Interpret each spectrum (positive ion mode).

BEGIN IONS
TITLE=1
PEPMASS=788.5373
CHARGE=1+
770.568 20
752.344 4
729.578 10
647.538 25 C40H74NO3P+•
646.753 4
603.541 50 C36H76O4P+
198.967 5
184.042 100
END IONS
Best ion formula, uncertain: C42H79NO10P+. Class: Glycerophospholipids. Estimated probability 0.68. Retention time: 2389 s.

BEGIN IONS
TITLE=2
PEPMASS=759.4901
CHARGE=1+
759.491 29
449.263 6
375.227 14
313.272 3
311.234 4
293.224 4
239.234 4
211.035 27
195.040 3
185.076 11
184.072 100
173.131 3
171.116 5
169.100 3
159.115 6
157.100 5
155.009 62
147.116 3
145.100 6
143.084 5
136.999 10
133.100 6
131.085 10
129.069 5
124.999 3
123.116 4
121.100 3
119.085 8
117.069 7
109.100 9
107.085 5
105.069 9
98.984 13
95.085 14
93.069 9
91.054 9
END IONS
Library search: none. No confident formula. By mass alone: 159.115 C12H15+, 157.100 C12H13+, 145.100 C11H13+, 133.100 C10H13+, 131.085 C10H11+, 119.085 C9H11+, 117.069 C9H9+, 109.100 C8H13+, 107.085 C8H11+, 105.069 C8H9+, 95.085 C7H11+, 93.069 C7H9+, 91.054 C7H7+. Retention time: 2390 s.

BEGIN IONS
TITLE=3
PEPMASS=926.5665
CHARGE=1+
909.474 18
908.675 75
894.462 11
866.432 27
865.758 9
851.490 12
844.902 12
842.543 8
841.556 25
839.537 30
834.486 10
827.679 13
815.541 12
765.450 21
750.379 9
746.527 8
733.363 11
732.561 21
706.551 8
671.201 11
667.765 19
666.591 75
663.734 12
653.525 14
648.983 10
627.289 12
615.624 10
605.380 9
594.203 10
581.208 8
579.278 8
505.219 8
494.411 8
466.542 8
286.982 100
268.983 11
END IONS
Best ion formula, uncertain: C49H85NO13P+. Retention time: 2391 s.

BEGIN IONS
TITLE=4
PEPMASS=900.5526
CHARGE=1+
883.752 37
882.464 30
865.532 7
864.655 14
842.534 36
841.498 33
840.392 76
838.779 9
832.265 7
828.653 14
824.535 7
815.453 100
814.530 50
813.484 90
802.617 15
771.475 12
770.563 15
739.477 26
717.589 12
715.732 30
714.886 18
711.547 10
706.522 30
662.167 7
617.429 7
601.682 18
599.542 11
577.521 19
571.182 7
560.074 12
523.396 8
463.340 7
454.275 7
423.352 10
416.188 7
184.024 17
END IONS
The ion is C47H83NO13P+. Another ion of the same compound would help confirm this. Retention time: 2395 s.

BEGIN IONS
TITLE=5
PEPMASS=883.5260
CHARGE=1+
698.529 16 C40H74O9+•
641.526 3
624.358 5
623.518 100 C38H71O6+
367.291 12
313.235 9 C18H33O4+
311.235 5 C22H31O+
293.168 4
END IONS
Probably PI 38:6, C47H79O13P, as [M+H]+. This scan alone may not settle the call. Estimated probability 0.70. Retention time: 2397 s.

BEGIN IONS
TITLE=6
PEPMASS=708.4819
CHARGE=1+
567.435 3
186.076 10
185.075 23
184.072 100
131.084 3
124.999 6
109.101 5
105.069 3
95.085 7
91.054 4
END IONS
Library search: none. No confident formula. By mass alone: 109.101 C8H13+, 95.085 C7H11+. Retention time: 2397 s.

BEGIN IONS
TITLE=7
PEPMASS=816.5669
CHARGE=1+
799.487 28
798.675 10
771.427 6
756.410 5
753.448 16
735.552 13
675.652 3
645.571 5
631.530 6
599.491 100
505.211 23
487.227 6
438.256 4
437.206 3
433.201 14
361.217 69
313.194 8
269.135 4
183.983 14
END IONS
The ion is C44H83NO10P+. This scan alone may not settle the call. Retention time: 2398 s.

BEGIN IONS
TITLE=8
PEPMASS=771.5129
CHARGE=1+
754.420 6
753.500 100 C42H74O9P+
735.572 12
713.630 6
697.473 3
673.570 7
630.615 8
599.539 76
524.558 16
523.563 9
497.418 4
435.326 14
434.273 19
433.269 9 C22H42O6P+
361.226 71
313.263 13
287.241 7
269.299 11
184.092 24
END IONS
C42H76O10P+; most likely C42H75O10P as [M+H]+. No structure assigned. This scan alone may not settle the call. Estimated probability 0.82. Retention time: 2401 s.

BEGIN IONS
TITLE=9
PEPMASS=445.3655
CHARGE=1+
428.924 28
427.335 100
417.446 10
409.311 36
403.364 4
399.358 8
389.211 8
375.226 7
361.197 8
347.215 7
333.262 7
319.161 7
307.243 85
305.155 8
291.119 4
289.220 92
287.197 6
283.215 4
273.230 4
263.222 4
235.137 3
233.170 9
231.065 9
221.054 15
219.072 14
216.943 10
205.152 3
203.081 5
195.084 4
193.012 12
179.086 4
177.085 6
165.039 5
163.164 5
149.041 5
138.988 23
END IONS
Best ion formula, uncertain: C29H49O3+. This scan alone may not settle the call. Much of the strong signal is not assigned to this ion. Retention time: 2403 s.

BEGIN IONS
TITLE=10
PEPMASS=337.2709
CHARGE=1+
337.271 100 C21H37O3+ (precursor)
263.235 9 C18H31O+
245.224 4 C18H29+
189.162 3 C14H21+
177.162 1
175.147 6 C13H19+
165.126 1
163.147 4 C12H19+
161.131 8 C12H17+
153.126 2 C10H17O+
151.147 3 C11H19+
151.111 2
149.131 6 C11H17+
147.116 9 C11H15+
139.111 2
137.131 6 C10H17+
137.096 2 C9H13O+
135.116 8 C10H15+
133.100 12 C10H13+
125.095 3 C8H13O+
123.116 14 C9H15+
123.080 2 C8H11O+
121.100 14 C9H13+
119.085 9 C9H11+
111.116 3 C8H15+
111.080 3 C7H11O+
109.100 27 C8H13+
109.064 2
107.085 10 C8H11+
105.069 7 C8H9+
99.080 2 C6H11O+
97.101 12 C7H13+
97.064 4 C6H9O+
95.085 43 C7H11+
93.069 12 C7H9+
91.054 5 C7H7+
END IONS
Probably MG 18:2, C21H38O4, as [M+H-H2O]+. Estimated probability 0.72. Retention time: 2406 s.

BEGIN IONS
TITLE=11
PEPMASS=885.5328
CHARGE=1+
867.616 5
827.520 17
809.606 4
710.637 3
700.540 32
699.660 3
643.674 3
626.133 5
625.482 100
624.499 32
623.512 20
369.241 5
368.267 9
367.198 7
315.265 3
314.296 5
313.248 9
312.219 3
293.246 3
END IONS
Tentatively the lipid PI 38:6 (C47H79O13P, [M+H]+). What was isolated is the M+2 isotope of that ion. Estimated probability 0.56. Retention time: 2410 s.

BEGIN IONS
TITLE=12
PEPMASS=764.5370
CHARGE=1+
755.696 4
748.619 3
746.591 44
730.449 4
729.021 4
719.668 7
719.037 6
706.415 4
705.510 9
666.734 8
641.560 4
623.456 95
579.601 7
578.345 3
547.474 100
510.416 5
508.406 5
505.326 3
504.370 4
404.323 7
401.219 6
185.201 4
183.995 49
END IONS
Best ion formula, uncertain: C40H79NO10P+. Retention time: 2412 s.

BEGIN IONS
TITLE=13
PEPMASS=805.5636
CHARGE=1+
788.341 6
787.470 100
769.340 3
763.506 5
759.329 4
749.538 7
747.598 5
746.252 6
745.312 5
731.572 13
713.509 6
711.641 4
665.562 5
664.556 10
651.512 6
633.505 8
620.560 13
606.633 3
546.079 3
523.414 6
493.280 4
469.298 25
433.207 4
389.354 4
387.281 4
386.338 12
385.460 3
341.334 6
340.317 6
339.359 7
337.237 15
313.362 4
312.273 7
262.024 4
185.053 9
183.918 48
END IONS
Best ion formula, uncertain: C42H82N2O10P+. Another ion of the same compound would help confirm this. Much of the strong signal is not assigned to this ion. Retention time: 2412 s.

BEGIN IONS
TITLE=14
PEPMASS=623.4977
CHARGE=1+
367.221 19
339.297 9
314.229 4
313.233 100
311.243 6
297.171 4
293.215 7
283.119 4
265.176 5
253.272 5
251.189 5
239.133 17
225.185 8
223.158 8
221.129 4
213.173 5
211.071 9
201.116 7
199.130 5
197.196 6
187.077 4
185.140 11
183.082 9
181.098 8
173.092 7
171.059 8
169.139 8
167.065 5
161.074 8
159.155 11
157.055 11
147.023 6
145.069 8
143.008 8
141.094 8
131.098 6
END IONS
The ion is C41H67O4+. This scan alone may not settle the call. Much of the strong signal is not assigned to this ion. Retention time: 2416 s.

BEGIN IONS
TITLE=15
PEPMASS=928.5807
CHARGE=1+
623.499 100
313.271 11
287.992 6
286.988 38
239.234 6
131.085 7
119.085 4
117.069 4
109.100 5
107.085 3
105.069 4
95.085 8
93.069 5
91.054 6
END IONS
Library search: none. No confident formula. By mass alone: 131.085 C10H11+, 95.085 C7H11+, 91.054 C7H7+. Retention time: 2418 s.

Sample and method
Source: Mus musculus
Strain: C57BL/6J
Material: lung
Method: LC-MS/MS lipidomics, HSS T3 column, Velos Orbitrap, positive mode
Data set: Lipidomics reveals dramatic lipid compositional changes in the maturing postnatal lung
MassIVE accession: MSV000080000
